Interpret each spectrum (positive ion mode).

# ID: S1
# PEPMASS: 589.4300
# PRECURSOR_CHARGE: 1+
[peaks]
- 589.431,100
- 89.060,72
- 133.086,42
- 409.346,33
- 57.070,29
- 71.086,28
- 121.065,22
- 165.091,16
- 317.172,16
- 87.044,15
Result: Low-mass fragments fit 121.065 C8H9O+, 89.060 C4H9O2+, 87.044 C4H7O2+, 71.086 C5H11+, 57.070 C4H9+. Possible markers: 89.060 (polyethylene glycol unit). No confident formula. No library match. tR 297 s.

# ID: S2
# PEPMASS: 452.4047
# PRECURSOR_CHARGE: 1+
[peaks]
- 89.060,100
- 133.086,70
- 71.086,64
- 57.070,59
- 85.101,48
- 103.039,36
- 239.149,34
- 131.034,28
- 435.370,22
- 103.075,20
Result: Low-mass fragments fit 103.039 C4H7O3+, 89.060 C4H9O2+, 85.101 C6H13+, 71.086 C5H11+, 57.070 C4H9+. Possible markers: 89.060 (polyethylene glycol unit). No confident formula. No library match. tR 288 s.

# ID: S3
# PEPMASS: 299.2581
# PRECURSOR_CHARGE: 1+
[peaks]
- 62.061,100
- 95.086,40 C7H11+
- 97.101,39 C7H13+
- 83.086,38 C6H11+
- 81.070,35 C6H9+
- 69.070,34 C5H9+
- 57.070,25 C4H9+
- 71.086,25 C5H11+
- 109.101,23 C8H13+ (loss of C10H22O3)
- 245.226,19 C18H29+ (loss of 3 H2O)
Result: C18H35O3+; most likely C18H34O3 as [M+H]+. No structure assigned. Class: Fatty Acyls. Estimated probability 0.82. tR 284 s.
Candidates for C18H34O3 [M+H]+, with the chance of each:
  9-Oxooctadecanoic acid, CCCCCCCCCC(=O)CCCCCCCC(=O)O 46%
  10-Oxooctadecanoic acid, CCCCCCCCC(=O)CCCCCCCCC(=O)O 5%
  FA 18:1+1O, CCCCCCCCC1OC1CCCCCCCC(=O)O 4%
  none of these 45%

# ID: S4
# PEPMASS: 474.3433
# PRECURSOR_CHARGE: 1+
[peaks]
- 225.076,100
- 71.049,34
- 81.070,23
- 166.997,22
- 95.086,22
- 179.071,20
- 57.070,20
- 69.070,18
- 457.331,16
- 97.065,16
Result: Low-mass fragments fit 95.086 C7H11+, 81.070 C6H9+, 71.049 C4H7O+, 69.070 C5H9+, 57.070 C4H9+. No confident formula. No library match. tR 295 s.

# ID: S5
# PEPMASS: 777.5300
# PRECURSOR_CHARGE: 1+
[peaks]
- 355.282,100 C19H40NaO4+
- 445.233,47
- 356.286,19
- 446.236,9
- 315.096,6
- 389.170,6
- 259.034,4
- 179.068,4
Result: Best ion formula, uncertain: C39H78NaO13+. Another ion of the same compound would help confirm this. Estimated probability 0.71. tR 283 s.

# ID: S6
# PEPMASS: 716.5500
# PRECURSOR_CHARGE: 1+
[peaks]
- 89.060,100 C4H9O2+
- 133.086,61 C6H13O3+
- 71.086,41 C5H11+
- 57.070,41 C4H9+
- 85.101,27 C6H13+
- 177.112,18 C8H17O4+
- 87.044,12 C4H7O2+
- 117.091,9 C6H13O2+
- 73.065,8 C4H9O+
- 447.347,6
Result: Tentatively CCCCCCCCCCCCCCOCCOCCOCCOCCOCCOCCOCCOCCOCCOCCOCCO or a related isomer (C36H74O12, [M+NH4]+). Class: Organooxygen compounds. Estimated probability 0.56. tR 287 s.
Candidates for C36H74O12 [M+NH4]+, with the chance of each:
  CCCCCCCCCCCCCCOCCOCCOCCOCCOCCOCCOCCOCCOCCOCCOCCO 56%
  none of these 44%

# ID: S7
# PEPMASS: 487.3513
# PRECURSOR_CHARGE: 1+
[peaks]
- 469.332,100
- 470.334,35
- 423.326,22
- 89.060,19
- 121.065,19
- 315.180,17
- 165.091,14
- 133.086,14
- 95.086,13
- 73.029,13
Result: Low-mass fragments fit 95.086 C7H11+, 89.060 C4H9O2+, 73.029 C3H5O2+. Possible markers: 89.060 (polyethylene glycol unit). No confident formula. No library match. tR 293 s.

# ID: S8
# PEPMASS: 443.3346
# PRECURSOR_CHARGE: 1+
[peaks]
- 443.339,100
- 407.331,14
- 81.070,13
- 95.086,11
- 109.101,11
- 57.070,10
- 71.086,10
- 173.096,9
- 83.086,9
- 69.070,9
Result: Low-mass fragments fit 109.101 C8H13+, 95.086 C7H11+, 83.086 C6H11+, 81.070 C6H9+, 71.086 C5H11+, 69.070 C5H9+, 57.070 C4H9+. No confident formula. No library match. tR 296 s.

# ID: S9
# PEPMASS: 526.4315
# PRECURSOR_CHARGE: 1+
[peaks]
- 89.060,100
- 133.086,61
- 71.086,38 C5H11+
- 57.070,36 C4H9+
- 85.101,25 C6H13+
- 177.112,17
- 327.201,11 C14H31O8+ (loss of C13H29N)
- 509.405,7 C27H57O8+ (loss of NH3)
- 73.065,5 C4H9O+
- 117.091,5 C6H13O2+
Result: Tentatively CCCCCCCCCCCCCOCCOCCOCCOCCOCCOCCOCCO or a related isomer (C27H56O8, [M+NH4]+). Class: Organooxygen compounds. Estimated probability 0.69. tR 284 s.
Candidates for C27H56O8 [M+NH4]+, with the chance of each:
  CCCCCCCCCCCCCOCCOCCOCCOCCOCCOCCOCCO 69%
  CC(C)CCCCCCCCCCOCCOCCOCCOCCOCCOCCOCCO 4%
  none of these 27%

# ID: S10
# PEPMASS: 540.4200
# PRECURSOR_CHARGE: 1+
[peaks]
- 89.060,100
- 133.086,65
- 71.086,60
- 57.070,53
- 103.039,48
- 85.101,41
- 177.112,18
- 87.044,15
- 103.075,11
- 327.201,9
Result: Low-mass fragments fit 103.039 C4H7O3+, 89.060 C4H9O2+, 87.044 C4H7O2+, 85.101 C6H13+, 71.086 C5H11+, 57.070 C4H9+. Possible markers: 89.060 (polyethylene glycol unit). No confident formula. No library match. tR 284 s.

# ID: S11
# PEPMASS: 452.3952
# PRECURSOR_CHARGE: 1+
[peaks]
- 89.060,100
- 133.086,61
- 71.086,42 C5H11+
- 57.070,39 C4H9+
- 239.149,37 C10H23O6+
- 85.101,29 C6H13+
- 435.368,20 C24H51O6+ (loss of NH3)
- 177.112,12
- 436.371,6
- 151.097,5 C6H15O4+
Result: Tentatively CCCCCCCCCCCCCCOCCOCCOCCOCCOCCO or a related isomer (C24H50O6, [M+NH4]+). Estimated probability 0.55. tR 294 s.
Candidates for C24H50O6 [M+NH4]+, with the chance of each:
  CCCCCCCCCCCCCCOCCOCCOCCOCCOCCO 55%
  none of these 45%

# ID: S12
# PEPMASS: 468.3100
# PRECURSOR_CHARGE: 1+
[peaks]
- 180.990,100 C4H6O6P+
- 237.052,16 C8H14O6P+
- 162.979,14 C4H4O5P+
- 152.995,10 C3H6O5P+
- 293.114,8
- 311.125,6 C12H24O7P+ (loss of C10H23N)
- 367.188,5 C16H32O7P+ (loss of C6H15N)
- 423.251,5 C20H40O7P+ (loss of C2H7N)
- 181.993,4
- 199.000,4
Result: C22H47NO7P+; most likely C22H43O7P as [M+NH4]+. No structure assigned. Estimated probability 0.74. tR 283 s.

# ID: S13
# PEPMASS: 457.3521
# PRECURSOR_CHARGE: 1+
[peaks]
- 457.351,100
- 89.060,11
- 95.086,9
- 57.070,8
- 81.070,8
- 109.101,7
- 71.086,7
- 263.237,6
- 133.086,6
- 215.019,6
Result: Tentative formulas, best first: C26H49O6+ 0.79. Top candidate: [M+H]+ of C26H48O6. Assuming C26H49O6+: fragments: 263.237 C18H31O+, 109.101 C8H13+, 95.086 C7H11+, 81.070 C6H9+, 71.086 C5H11+, 57.070 C4H9+. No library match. tR 293 s.

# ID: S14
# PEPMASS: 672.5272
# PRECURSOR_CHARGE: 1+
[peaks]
- 89.060,100 C4H9O2+
- 133.086,60 C6H13O3+
- 71.086,35 C5H11+
- 57.070,31 C4H9+
- 85.101,26 C6H13+
- 177.112,18 C8H17O4+
- 87.044,11 C4H7O2+
- 117.091,8 C6H13O2+
- 73.065,7 C4H9O+
- 99.117,5 C7H15+
Result: Tentatively CCCCCCCCCCCCCCOCCOCCOCCOCCOCCOCCOCCOCCOCCOCCO or a related isomer (C34H70O11, [M+NH4]+). Estimated probability 0.59. tR 296 s.
Candidates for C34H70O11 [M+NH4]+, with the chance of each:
  CCCCCCCCCCCCCCOCCOCCOCCOCCOCCOCCOCCOCCOCCOCCO 59%
  none of these 41%

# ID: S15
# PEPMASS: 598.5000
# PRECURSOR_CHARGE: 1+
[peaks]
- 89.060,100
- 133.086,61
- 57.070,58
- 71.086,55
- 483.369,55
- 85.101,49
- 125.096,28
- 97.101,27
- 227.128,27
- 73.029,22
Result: Low-mass fragments fit 97.101 C7H13+, 89.060 C4H9O2+, 85.101 C6H13+, 73.029 C3H5O2+, 71.086 C5H11+, 57.070 C4H9+. Possible markers: 89.060 (polyethylene glycol unit). No confident formula. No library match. tR 298 s.

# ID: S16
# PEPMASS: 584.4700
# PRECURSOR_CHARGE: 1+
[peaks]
- 89.060,100 C4H9O2+
- 133.086,63 C6H13O3+
- 71.086,52 C5H11+
- 57.070,45 C4H9+
- 85.101,36 C6H13+
- 103.039,31 C4H7O3+
- 177.112,19 C8H17O4+
- 87.044,11 C4H7O2+
- 117.091,7 C6H13O2+
- 371.228,6 C16H35O9+
Result: Tentatively CCCCCCCCCCCCCCOCCOCCOCCOCCOCCOCCOCCOCCO or a related isomer (C30H62O9, [M+NH4]+). Estimated probability 0.58. tR 285 s.
Candidates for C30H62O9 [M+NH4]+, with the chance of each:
  CCCCCCCCCCCCCCOCCOCCOCCOCCOCCOCCOCCOCCO 58%
  none of these 42%

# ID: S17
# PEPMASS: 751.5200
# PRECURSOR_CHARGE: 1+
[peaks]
- 751.519,100 C37H76NaO13+ (precursor)
- 73.029,100 C3H5O2+
- 89.060,41 C4H9O2+
- 71.086,29 C5H11+
- 133.086,26 C6H13O3+
- 85.101,17 C6H13+
- 87.044,17 C4H7O2+
- 57.070,16 C4H9+
- 291.231,13
- 121.065,11 C8H9O+
Result: Best ion formula, uncertain: C37H76NaO13+. Another ion of the same compound would help confirm this. Estimated probability 0.71. tR 284 s.

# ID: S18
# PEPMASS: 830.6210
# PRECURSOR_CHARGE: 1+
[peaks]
- 57.034,100 C3H5O+
- 157.122,45 C9H17O2+
- 59.050,32 C3H7O+
- 99.081,21 C6H11O+
- 115.076,13 C6H11O2+
- 89.060,9 C4H9O2+
- 81.070,8 C6H9+
- 101.096,7 C6H13O+
- 117.091,7 C6H13O2+
- 87.044,6 C4H7O2+
Result: Best ion formula, uncertain: C42H88NO14+. Estimated probability 0.56. tR 294 s.
Candidates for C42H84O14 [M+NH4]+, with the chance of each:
  C=CCOCC(C)OCC(C)OCC(C)OCC(C)OCC(C)OCC(C)OCC(C)OCC(C)OCC(C)OCC(C)OCC(C)OCC(C)OCC(C)O (in silico) 8%
  C=CCOC(C)COC(C)COC(C)COC(C)COC(C)COC(C)COC(C)COC(C)COC(C)COC(C)COC(C)COC(C)COC(C)CO (in silico) 5%
  none of these 87%

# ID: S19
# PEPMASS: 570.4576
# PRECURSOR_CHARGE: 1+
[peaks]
- 89.060,100 C4H9O2+
- 133.086,56 C6H13O3+
- 71.086,29 C5H11+
- 57.070,28 C4H9+
- 85.101,20 C6H13+
- 177.112,17 C8H17O4+
- 73.065,6 C4H9O+
- 371.228,5 C16H35O9+ (loss of C13H29N)
- 117.091,5 C6H13O2+
- 87.044,5 C4H7O2+
Result: Tentatively CCCCCCCCCCCCCOCCOCCOCCOCCOCCOCCOCCOCCO or a related isomer (C29H60O9, [M+NH4]+). Class: Organooxygen compounds. Estimated probability 0.52. tR 286 s.
Candidates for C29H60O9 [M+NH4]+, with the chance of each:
  CCCCCCCCCCCCCOCCOCCOCCOCCOCCOCCOCCOCCO 41%
  CC(C)CCCCCCCCCCOCCOCCOCCOCCOCCOCCOCCOCCO 10%
  none of these 49%

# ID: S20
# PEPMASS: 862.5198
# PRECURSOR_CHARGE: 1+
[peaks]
- 180.990,100 C4H6O6P+
- 237.052,18 C8H14O6P+
- 423.251,15
- 162.979,10 C4H4O5P+
- 293.114,8 C12H22O6P+
- 152.995,7 C3H6O5P+
- 367.188,7 C16H32O7P+
- 311.125,6 C12H24O7P+
- 349.178,5 C16H30O6P+
- 181.993,3
Result: Best ion formula, uncertain: C40H82NO14P2+. Another ion of the same compound would help confirm this. Estimated probability 0.71. tR 283 s.

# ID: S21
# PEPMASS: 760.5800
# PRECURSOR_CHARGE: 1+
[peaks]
- 89.060,100 C4H9O2+
- 133.086,58 C6H13O3+
- 71.086,43 C5H11+
- 57.070,37 C4H9+
- 85.101,26 C6H13+
- 87.044,16 C4H7O2+
- 177.112,15 C8H17O4+
- 103.039,13 C4H7O3+
- 73.065,10 C4H9O+
- 117.091,9 C6H13O2+
Result: Tentatively CCCCCCCCCCCCCCOCCOCCOCCOCCOCCOCCOCCOCCOCCOCCOCCOCCO or a related isomer (C38H78O13, [M+NH4]+). Estimated probability 0.53. tR 284 s.
Candidates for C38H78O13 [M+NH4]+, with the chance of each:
  CCCCCCCCCCCCCCOCCOCCOCCOCCOCCOCCOCCOCCOCCOCCOCCOCCO 53%
  none of these 47%

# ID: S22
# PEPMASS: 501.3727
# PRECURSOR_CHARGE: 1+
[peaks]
- 501.377,100 C26H54NaO7+ (precursor)
- 89.060,34
- 133.086,18
- 57.070,14 C4H9+
- 71.086,13 C5H11+
- 87.044,12 C4H7O2+
- 81.070,8 C6H9+
- 74.097,7
- 85.101,7 C6H13+
- 95.049,6 C6H7O+
Result: Best ion formula, uncertain: C26H54NaO7+. Another ion of the same compound would help confirm this. Estimated probability 0.62. tR 295 s.

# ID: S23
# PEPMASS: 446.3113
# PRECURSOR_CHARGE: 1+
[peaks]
- 207.065,100 C11H11O4+
- 179.070,61 C10H11O3+
- 281.138,39
- 225.076,29 C11H13O5+
- 208.069,12
- 355.212,9
- 125.060,8 C7H9O2+
- 197.081,7 C10H13O4+
- 180.074,7
- 282.141,6
Result: C23H44NO7+; most likely C23H40O7 as [M+NH4]+. No structure assigned. Estimated probability 0.82. tR 288 s.

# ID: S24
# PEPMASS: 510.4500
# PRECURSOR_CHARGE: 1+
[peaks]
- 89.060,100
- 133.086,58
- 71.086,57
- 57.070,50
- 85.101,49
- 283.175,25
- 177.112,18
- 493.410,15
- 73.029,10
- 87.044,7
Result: Low-mass fragments fit 89.060 C4H9O2+, 87.044 C4H7O2+, 85.101 C6H13+, 73.029 C3H5O2+, 71.086 C5H11+, 57.070 C4H9+. Possible markers: 89.060 (polyethylene glycol unit). No confident formula. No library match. tR 298 s.

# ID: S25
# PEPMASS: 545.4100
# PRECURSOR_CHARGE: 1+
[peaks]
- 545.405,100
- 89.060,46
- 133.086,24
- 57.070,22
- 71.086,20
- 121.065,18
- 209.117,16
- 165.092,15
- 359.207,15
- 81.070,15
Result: Low-mass fragments fit 133.086 C6H13O3+, 89.060 C4H9O2+, 81.070 C6H9+, 71.086 C5H11+, 57.070 C4H9+. Possible markers: 133.086 (polyethylene glycol unit), 89.060 (polyethylene glycol unit). No confident formula. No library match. tR 298 s.

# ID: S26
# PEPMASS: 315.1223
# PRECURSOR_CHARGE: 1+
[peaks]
- 149.060,100 C9H9O2+ (*CCOC(=O)c1ccccc1)
- 105.034,16 C7H5O+ benzoyl
- 150.063,10
Result: Likely Diethylene glycol dibenzoate, O=C(OCCOCCOC(=O)c1ccccc1)c1ccccc1 (C18H18O5, [M+H]+). Estimated probability 0.84. tR 292 s.
Candidates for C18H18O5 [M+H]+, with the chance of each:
  Diethylene glycol dibenzoate, O=C(OCCOCCOC(=O)c1ccccc1)c1ccccc1 84%
  none of these 16%

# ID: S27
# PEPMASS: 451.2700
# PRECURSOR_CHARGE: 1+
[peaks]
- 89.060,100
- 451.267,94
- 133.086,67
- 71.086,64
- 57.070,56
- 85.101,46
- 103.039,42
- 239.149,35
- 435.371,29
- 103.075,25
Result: Tentative formulas, best first: C25H39O7+ 0.59. Top candidate: [M+H]+ of C25H38O7. Assuming C25H39O7+: main product ions: 239.149 C10H23O6+, 103.075 C5H11O2+, 103.039 C4H7O3+, 85.101 C6H13+, 71.086 C5H11+, 57.070 C4H9+. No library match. tR 287 s.

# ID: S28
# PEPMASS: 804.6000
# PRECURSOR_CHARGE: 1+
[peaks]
- 89.060,100 C4H9O2+
- 133.086,53 C6H13O3+
- 71.086,34 C5H11+
- 57.070,32 C4H9+
- 85.101,24 C6H13+
- 87.044,16 C4H7O2+
- 177.112,16 C8H17O4+
- 117.091,9 C6H13O2+
- 73.065,8 C4H9O+
- 131.070,5 C6H11O3+
Result: Tentatively CCCCCCCCCCCCCCOCCOCCOCCOCCOCCOCCOCCOCCOCCOCCOCCOCCOCCO or a related isomer (C40H82O14, [M+NH4]+). Estimated probability 0.52. tR 286 s.
Candidates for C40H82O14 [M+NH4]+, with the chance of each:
  CCCCCCCCCCCCCCOCCOCCOCCOCCOCCOCCOCCOCCOCCOCCOCCOCCOCCO 52%
  none of these 48%

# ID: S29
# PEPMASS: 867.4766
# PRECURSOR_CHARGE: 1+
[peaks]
- 445.233,100
- 446.236,19
- 315.096,12 C12H21NaO6P+
- 389.170,11 C16H31NaO7P+
- 259.034,10 C8H13NaO6P+
- 179.068,10 C8H12NaO3+
- 343.165,4 C15H29NaO5P+
- 333.107,4
- 371.160,3
Result: Best ion formula, uncertain: C40H78NaO14P2+. Estimated probability 0.73. tR 282 s.

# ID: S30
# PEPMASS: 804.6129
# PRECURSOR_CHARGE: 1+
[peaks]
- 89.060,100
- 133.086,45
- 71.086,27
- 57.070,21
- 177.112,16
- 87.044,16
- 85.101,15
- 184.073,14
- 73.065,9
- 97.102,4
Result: Low-mass fragments fit 89.060 C4H9O2+, 87.044 C4H7O2+, 85.101 C6H13+, 73.065 C4H9O+, 71.086 C5H11+, 57.070 C4H9+. Possible markers: 89.060 (polyethylene glycol unit). No confident formula. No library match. tR 297 s.

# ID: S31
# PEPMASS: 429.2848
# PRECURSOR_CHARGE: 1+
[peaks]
- 225.076,100 C11H13O5+
- 71.049,53 C4H7O+
- 179.070,36 C10H11O3+
- 197.081,28 C10H13O4+
- 151.075,25 C9H11O2+
- 125.096,22 C8H13O+
- 226.079,12
- 207.065,10 C11H11O4+
- 243.086,9 C11H15O6+ (loss of C12H26O)
- 253.143,6 C14H21O4+ (loss of C9H20O3)
Result: C23H41O7+; most likely C23H40O7 as [M+H]+. No structure assigned. Estimated probability 0.89. tR 295 s.

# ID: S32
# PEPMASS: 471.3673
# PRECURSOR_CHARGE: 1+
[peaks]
- 125.060,100 C7H9O2+
- 97.065,75 C6H9O+
- 143.070,70 C7H11O3+
- 69.070,57 C5H9+
- 95.086,45 C7H11+
- 81.070,35 C6H9+
- 453.336,27
- 97.101,26 C7H13+
- 293.283,25 C20H37O+ (loss of C7H14O5)
- 109.101,24 C8H13+
Result: Best ion formula, uncertain: C27H51O6+. Another ion of the same compound would help confirm this. Estimated probability 0.71. tR 297 s.

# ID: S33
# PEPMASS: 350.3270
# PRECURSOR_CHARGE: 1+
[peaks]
- 89.060,100
- 151.097,98 C6H15O4+ (loss of C13H29N)
- 57.070,23 C4H9+
- 71.086,21 C5H11+
- 133.086,20
- 85.101,13 C6H13+
- 333.300,8 C19H41O4+ (loss of NH3)
- 107.070,6 C4H11O3+
- 152.100,5
- 90.063,4
Result: Tentatively 2-[2-(2-tridecoxyethoxy)ethoxy]ethanol, CCCCCCCCCCCCCOCCOCCOCCO or a related isomer (C19H40O4, [M+NH4]+). Estimated probability 0.59. tR 297 s.
Candidates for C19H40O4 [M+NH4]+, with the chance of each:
  2-[2-(2-tridecoxyethoxy)ethoxy]ethanol, CCCCCCCCCCCCCOCCOCCOCCO 59%
  2-[2-[2-(11-methyldodecoxy)ethoxy]ethoxy]ethanol, CC(C)CCCCCCCCCCOCCOCCOCCO 7%
  none of these 34%

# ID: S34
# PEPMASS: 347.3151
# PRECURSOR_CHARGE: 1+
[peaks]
- 89.060,100
- 57.070,86 C4H9+
- 71.086,86 C5H11+
- 85.101,56 C6H13+
- 151.097,55 C6H15O4+ (loss of C14H28)
- 133.086,23
- 87.044,14 C4H7O2+
- 131.071,13 C6H11O3+
- 99.117,8 C7H15+
- 107.070,6 C4H11O3+
Result: [M+H]+ of C20H42O4; probably 2-[2-(2-tetradecoxyethoxy)ethoxy]ethanol, CCCCCCCCCCCCCCOCCOCCOCCO or a near isomer. Estimated probability 0.70. tR 294 s.
Candidates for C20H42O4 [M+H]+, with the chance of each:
  2-[2-(2-tetradecoxyethoxy)ethoxy]ethanol, CCCCCCCCCCCCCCOCCOCCOCCO 70%
  none of these 30%

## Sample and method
Sample origin: Homo sapiens
Mass spectrometer: Q Exactive
Sample: method: C18 reverse phase, positive ESI, Q Exactive; time: day 4; material: arm skin swab; extract: ethanol-water (9:1)
MassIVE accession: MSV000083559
